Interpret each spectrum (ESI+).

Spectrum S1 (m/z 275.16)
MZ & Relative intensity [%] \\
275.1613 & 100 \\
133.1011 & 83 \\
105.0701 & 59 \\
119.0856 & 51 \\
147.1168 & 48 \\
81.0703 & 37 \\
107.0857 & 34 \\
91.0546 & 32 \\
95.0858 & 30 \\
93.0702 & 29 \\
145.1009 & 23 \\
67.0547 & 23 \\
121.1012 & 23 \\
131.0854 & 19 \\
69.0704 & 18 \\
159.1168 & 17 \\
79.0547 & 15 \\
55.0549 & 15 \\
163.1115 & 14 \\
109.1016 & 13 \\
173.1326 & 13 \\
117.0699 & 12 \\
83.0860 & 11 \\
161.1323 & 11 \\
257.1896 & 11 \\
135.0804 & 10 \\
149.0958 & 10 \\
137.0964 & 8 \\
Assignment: Fragments with one fitting formula: 161.1323 C12H17+, 147.1168 C11H15+, 137.0964 C9H13O+, 135.0804 C9H11O+, 133.1011 C10H13+, 119.0856 C9H11+, 109.1016 C8H13+, 107.0857 C8H11+, 105.0701 C8H9+, 95.0858 C7H11+, 93.0702 C7H9+, 83.0860 C6H11+, 81.0703 C6H9+, 79.0547 C6H7+, 69.0704 C5H9+, 67.0547 C5H7+. No confident formula. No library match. Retention time: 4.2 min.

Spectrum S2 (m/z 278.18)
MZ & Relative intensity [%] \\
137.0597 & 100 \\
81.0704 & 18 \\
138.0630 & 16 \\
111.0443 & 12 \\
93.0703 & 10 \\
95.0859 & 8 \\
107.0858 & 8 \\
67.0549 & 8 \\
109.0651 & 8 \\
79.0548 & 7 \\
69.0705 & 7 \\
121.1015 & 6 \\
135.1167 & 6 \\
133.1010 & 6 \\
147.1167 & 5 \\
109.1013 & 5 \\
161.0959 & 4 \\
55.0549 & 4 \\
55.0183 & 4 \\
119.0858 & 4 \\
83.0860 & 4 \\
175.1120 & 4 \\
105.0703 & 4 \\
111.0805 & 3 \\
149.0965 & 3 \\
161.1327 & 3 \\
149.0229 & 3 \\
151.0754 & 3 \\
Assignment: Fragments with one fitting formula: 69.0705 C5H9+, 67.0549 C5H7+. No confident formula. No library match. Retention time: 4.2 min.

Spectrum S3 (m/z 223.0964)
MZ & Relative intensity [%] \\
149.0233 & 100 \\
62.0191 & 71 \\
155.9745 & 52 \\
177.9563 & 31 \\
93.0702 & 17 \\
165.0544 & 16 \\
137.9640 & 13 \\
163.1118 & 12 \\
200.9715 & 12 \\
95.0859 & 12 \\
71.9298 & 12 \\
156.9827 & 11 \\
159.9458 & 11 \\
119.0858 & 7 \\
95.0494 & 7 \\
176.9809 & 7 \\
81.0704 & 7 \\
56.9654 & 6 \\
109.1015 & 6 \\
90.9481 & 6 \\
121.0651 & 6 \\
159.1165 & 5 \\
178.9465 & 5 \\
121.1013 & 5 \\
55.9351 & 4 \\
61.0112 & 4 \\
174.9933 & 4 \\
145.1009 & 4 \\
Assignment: Fragments with one fitting formula: 163.1118 C11H15O+, 149.0233 C8H5O3+, 121.0651 C8H9O+, 119.0858 C9H11+, 109.1015 C8H13+, 95.0859 C7H11+, 95.0494 C6H7O+, 93.0702 C7H9+, 81.0704 C6H9+. Commonly read as 149.0233 (phthalate), though other structures fit. No confident formula. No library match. Retention time: 4.2 min.

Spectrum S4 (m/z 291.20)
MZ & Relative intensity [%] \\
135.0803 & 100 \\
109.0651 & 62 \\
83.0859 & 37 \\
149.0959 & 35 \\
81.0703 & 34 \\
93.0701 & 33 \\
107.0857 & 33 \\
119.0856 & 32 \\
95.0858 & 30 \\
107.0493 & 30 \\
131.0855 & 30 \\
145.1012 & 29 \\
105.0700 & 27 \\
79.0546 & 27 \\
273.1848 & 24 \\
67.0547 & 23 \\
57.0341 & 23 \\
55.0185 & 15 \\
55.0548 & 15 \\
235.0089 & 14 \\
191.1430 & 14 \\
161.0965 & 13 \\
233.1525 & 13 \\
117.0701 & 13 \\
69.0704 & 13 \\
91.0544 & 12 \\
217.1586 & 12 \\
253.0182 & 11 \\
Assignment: Fragments with one fitting formula: 91.0544 C7H7+, 83.0859 C6H11+, 81.0703 C6H9+, 79.0546 C6H7+, 69.0704 C5H9+, 67.0547 C5H7+, 57.0341 C3H5O+, 55.0548 C4H7+, 55.0185 C3H3O+. No confident formula. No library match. Retention time: 4.2 min.

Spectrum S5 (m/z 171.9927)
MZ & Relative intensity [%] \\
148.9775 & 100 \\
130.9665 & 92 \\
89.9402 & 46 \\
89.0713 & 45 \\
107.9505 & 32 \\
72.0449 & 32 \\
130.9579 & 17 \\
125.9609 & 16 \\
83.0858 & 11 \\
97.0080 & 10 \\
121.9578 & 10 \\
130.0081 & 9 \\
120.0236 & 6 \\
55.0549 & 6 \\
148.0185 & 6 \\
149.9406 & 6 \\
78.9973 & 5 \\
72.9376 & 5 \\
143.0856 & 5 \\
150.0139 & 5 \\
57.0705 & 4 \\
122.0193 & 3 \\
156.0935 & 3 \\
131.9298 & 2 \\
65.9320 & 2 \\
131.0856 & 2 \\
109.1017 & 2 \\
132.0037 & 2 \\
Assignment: Reads as inorganic or metal-containing ion. Confidence 0.80. Retention time: 4.2 min.

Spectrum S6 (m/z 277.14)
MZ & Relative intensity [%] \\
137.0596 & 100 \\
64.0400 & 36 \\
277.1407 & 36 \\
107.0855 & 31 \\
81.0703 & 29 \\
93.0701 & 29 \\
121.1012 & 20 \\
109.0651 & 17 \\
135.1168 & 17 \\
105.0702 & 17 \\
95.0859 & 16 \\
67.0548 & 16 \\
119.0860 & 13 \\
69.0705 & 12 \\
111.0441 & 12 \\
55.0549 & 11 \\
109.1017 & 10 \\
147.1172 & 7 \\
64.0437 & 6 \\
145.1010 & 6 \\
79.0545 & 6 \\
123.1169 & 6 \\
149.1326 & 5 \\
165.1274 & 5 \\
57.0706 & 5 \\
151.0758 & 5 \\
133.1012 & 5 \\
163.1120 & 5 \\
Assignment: Fragments with one fitting formula: 165.1274 C11H17O+, 149.1326 C11H17+, 147.1172 C11H15+, 135.1168 C10H15+, 123.1169 C9H15+, 119.0860 C9H11+, 111.0441 C6H7O2+, 109.1017 C8H13+, 109.0651 C7H9O+, 107.0855 C8H11+, 105.0702 C8H9+, 95.0859 C7H11+, 93.0701 C7H9+, 81.0703 C6H9+, 79.0545 C6H7+, 69.0705 C5H9+, 67.0548 C5H7+. No confident formula. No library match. Retention time: 4.3 min.

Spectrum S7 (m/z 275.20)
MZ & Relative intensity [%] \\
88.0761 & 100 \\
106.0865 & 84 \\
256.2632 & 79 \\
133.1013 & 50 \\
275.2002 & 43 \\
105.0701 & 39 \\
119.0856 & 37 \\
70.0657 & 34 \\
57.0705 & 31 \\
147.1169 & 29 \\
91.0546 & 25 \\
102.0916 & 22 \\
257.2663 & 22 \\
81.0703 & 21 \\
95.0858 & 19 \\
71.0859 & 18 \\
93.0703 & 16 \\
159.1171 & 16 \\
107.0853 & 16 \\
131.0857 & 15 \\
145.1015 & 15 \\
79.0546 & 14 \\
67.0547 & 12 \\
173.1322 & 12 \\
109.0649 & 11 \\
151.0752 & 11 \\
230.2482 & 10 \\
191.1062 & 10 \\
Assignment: Fragments with one fitting formula: 173.1322 C13H17+, 159.1171 C12H15+, 147.1169 C11H15+, 145.1015 C11H13+, 133.1013 C10H13+, 131.0857 C10H11+, 119.0856 C9H11+, 109.0649 C7H9O+, 107.0853 C8H11+, 105.0701 C8H9+, 95.0858 C7H11+, 93.0703 C7H9+, 91.0546 C7H7+, 81.0703 C6H9+, 79.0546 C6H7+, 71.0859 C5H11+, 70.0657 C4H8N+, 67.0547 C5H7+. Commonly read as 91.0546 (benzyl or tropylium), 70.0657 (proline immonium), though other structures fit. No confident formula. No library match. Retention time: 4.3 min.

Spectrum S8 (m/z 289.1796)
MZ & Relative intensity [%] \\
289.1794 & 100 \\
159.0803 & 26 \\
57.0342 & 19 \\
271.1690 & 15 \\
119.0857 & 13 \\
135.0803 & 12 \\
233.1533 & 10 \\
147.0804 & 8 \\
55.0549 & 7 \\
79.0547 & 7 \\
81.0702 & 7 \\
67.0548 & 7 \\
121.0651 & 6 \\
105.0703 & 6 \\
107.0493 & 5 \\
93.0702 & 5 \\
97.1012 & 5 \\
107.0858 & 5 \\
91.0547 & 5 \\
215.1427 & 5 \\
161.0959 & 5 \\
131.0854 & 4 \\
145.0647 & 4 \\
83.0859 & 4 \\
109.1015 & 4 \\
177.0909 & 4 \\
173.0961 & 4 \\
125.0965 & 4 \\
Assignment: Fragments with one fitting formula: 161.0959 C11H13O+, 159.0803 C11H11O+, 147.0804 C10H11O+, 145.0647 C10H9O+, 135.0803 C9H11O+, 131.0854 C10H11+, 125.0965 C8H13O+, 121.0651 C8H9O+, 119.0857 C9H11+, 109.1015 C8H13+, 107.0858 C8H11+, 107.0493 C7H7O+, 105.0703 C8H9+, 97.1012 C7H13+, 93.0702 C7H9+, 91.0547 C7H7+, 83.0859 C6H11+, 81.0702 C6H9+, 79.0547 C6H7+, 67.0548 C5H7+. Commonly read as 91.0547 (benzyl or tropylium), though other structures fit. No confident formula. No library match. Retention time: 4.3 min.

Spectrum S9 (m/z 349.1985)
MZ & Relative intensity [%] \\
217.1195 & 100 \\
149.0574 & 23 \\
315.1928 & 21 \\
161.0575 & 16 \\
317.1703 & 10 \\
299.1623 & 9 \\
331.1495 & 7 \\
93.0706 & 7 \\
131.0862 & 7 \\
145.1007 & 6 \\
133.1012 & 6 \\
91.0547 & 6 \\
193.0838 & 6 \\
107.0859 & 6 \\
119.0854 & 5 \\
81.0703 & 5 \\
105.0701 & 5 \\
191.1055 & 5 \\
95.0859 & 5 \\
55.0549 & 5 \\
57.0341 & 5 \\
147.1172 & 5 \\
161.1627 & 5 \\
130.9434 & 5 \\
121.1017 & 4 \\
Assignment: Fragments with one fitting formula: 133.1012 C10H13+, 131.0862 C10H11+, 119.0854 C9H11+, 107.0859 C8H11+, 105.0701 C8H9+, 95.0859 C7H11+, 91.0547 C7H7+, 81.0703 C6H9+. No confident formula. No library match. Retention time: 4.3 min.

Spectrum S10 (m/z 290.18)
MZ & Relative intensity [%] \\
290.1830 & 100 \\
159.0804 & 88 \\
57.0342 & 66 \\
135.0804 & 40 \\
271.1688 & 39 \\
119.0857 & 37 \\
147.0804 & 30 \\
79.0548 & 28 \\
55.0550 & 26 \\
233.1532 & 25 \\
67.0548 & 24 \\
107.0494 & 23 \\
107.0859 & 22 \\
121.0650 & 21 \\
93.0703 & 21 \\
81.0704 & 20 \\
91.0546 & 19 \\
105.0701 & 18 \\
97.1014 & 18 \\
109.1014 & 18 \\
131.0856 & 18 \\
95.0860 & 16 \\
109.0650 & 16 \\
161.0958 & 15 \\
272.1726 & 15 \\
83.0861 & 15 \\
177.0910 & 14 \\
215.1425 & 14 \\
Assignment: Fragments with one fitting formula: 109.1014 C8H13+, 97.1014 C7H13+, 95.0860 C7H11+, 83.0861 C6H11+, 81.0704 C6H9+, 79.0548 C6H7+, 67.0548 C5H7+. No confident formula. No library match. Retention time: 4.3 min.

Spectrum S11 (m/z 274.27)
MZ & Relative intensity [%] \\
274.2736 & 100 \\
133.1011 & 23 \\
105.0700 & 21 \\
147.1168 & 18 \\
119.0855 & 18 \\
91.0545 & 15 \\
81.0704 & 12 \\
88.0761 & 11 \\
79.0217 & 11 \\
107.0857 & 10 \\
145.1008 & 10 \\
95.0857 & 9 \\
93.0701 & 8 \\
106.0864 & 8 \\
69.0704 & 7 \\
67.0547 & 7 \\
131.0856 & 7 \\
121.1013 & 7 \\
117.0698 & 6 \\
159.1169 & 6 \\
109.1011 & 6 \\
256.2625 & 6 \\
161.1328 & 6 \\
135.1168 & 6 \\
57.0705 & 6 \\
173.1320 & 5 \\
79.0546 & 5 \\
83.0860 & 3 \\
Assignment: Fragments with one fitting formula: 69.0704 C5H9+, 67.0547 C5H7+. No confident formula. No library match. Retention time: 4.3 min.

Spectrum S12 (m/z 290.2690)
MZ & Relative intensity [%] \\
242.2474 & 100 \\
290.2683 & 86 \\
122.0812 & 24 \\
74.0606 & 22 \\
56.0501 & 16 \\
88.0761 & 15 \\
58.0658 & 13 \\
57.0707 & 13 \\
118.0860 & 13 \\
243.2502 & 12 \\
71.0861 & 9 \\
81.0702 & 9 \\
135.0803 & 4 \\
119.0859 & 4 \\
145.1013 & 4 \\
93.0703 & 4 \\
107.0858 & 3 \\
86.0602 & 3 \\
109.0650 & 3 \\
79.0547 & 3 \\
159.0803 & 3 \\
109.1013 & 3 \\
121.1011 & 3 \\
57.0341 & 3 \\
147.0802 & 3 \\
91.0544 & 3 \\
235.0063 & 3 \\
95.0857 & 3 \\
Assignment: Fragments with one fitting formula: 122.0812 C4H12NO3+, 118.0860 C5H12NO2+, 88.0761 C4H10NO+, 81.0702 C6H9+, 74.0606 C3H8NO+, 71.0861 C5H11+, 56.0501 C3H6N+. No confident formula. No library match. Retention time: 4.4 min.

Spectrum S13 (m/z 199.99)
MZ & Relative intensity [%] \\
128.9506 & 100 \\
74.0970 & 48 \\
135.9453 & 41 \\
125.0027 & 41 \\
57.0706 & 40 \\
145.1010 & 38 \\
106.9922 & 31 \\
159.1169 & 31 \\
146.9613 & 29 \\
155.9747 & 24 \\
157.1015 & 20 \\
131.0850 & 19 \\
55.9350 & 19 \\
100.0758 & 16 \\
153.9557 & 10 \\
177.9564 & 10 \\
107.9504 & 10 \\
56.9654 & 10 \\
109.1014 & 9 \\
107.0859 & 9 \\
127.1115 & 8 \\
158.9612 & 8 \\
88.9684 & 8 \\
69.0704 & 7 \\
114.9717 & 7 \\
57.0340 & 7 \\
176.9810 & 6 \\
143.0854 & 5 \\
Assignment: Reads as iron adduct ion (FeC4H13O3Cl+). Confidence 0.94. Retention time: 4.4 min.

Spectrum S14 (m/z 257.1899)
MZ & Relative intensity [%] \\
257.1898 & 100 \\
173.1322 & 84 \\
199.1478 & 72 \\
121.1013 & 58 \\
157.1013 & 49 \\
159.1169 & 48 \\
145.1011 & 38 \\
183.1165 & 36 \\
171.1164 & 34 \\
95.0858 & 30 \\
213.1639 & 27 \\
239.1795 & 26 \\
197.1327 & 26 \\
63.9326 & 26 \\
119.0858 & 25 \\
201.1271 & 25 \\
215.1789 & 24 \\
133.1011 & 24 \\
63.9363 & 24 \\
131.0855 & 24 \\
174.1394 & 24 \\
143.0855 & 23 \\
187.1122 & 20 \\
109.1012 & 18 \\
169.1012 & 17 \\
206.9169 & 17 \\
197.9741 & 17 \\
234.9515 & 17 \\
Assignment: Fragments with one fitting formula: 173.1322 C13H17+, 169.1012 C13H13+, 159.1169 C12H15+, 157.1013 C12H13+, 145.1011 C11H13+, 143.0855 C11H11+, 133.1011 C10H13+, 131.0855 C10H11+, 119.0858 C9H11+, 109.1012 C8H13+, 95.0858 C7H11+. No confident formula. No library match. Retention time: 4.4 min.

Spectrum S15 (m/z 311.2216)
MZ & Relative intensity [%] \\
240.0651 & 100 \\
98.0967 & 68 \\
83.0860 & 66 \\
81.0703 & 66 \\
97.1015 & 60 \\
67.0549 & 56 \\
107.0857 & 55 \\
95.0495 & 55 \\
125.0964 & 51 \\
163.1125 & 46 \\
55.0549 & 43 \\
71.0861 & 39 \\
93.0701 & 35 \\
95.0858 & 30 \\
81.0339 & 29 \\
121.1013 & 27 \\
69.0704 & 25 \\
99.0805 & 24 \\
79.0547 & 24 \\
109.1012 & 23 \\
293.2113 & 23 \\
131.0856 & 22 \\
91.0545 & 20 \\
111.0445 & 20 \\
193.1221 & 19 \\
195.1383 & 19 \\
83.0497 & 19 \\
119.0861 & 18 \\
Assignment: Fragments with one fitting formula: 163.1125 C11H15O+, 125.0964 C8H13O+, 119.0861 C9H11+, 111.0445 C6H7O2+, 109.1012 C8H13+, 107.0857 C8H11+, 99.0805 C6H11O+, 98.0967 C6H12N+, 97.1015 C7H13+, 95.0858 C7H11+, 95.0495 C6H7O+, 93.0701 C7H9+, 91.0545 C7H7+, 83.0860 C6H11+, 83.0497 C5H7O+, 81.0703 C6H9+, 81.0339 C5H5O+, 79.0547 C6H7+, 71.0861 C5H11+, 69.0704 C5H9+. Commonly read as 91.0545 (benzyl or tropylium), though other structures fit. No confident formula. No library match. Retention time: 4.4 min.

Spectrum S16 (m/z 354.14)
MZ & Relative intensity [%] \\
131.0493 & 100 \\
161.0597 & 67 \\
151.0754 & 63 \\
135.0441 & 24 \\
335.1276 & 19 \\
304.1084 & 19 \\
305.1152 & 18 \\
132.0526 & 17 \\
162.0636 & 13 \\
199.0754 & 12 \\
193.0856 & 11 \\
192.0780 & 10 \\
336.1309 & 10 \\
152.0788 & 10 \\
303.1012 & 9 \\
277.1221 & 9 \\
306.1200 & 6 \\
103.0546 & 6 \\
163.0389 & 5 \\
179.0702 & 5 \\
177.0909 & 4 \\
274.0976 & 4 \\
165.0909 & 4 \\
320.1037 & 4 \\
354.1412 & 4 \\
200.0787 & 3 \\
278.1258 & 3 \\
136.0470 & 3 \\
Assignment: Reads as calcium adduct ion (CaC14H26N4O2S+). Confidence 0.59. Retention time: 4.4 min.

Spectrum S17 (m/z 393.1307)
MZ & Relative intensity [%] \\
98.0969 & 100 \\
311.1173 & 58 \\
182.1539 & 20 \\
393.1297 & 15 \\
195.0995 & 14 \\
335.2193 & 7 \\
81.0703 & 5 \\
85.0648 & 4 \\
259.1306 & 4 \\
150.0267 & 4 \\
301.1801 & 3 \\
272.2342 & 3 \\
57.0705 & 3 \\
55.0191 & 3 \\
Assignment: Fragments with one fitting formula: 98.0969 C6H12N+, 81.0703 C6H9+. No confident formula. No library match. Retention time: 4.5 min.

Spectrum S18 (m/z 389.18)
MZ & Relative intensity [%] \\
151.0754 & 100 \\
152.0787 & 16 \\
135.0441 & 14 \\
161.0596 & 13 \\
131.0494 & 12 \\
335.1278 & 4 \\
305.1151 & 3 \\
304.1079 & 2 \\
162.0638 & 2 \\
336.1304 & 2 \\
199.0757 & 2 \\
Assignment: C21H26NO6+; most likely C21H22O6 as [M+NH4]+. No structure assigned. The selected precursor is its M+1 isotope peak. Confidence 0.78. Retention time: 4.5 min.

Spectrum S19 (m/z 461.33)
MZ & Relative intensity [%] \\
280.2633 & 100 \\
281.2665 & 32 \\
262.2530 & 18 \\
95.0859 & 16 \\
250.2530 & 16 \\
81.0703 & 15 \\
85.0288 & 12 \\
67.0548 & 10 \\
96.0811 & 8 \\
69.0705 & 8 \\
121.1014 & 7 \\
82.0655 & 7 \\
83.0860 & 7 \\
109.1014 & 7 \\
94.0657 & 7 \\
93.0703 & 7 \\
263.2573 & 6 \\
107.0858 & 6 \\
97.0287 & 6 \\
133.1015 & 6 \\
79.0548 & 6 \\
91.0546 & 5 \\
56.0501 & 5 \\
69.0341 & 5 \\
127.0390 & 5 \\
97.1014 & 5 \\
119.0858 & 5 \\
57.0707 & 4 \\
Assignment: Fragments with one fitting formula: 133.1015 C10H13+, 109.1014 C8H13+, 107.0858 C8H11+, 97.0287 C5H5O2+, 96.0811 C6H10N+, 95.0859 C7H11+, 94.0657 C6H8N+, 93.0703 C7H9+, 91.0546 C7H7+, 85.0288 C4H5O2+, 83.0860 C6H11+, 82.0655 C5H8N+, 81.0703 C6H9+, 79.0548 C6H7+, 67.0548 C5H7+, 56.0501 C3H6N+. No confident formula. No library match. Retention time: 4.5 min.

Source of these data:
Sample origin: Euphorbiaceae
Acquired on: Q-Exactive Plus
Preparation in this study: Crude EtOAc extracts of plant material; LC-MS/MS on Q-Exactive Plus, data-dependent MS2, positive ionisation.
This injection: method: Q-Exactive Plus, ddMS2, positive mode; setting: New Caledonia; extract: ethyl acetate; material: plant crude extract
Study: New Caledonian Euphorbiaceae part2
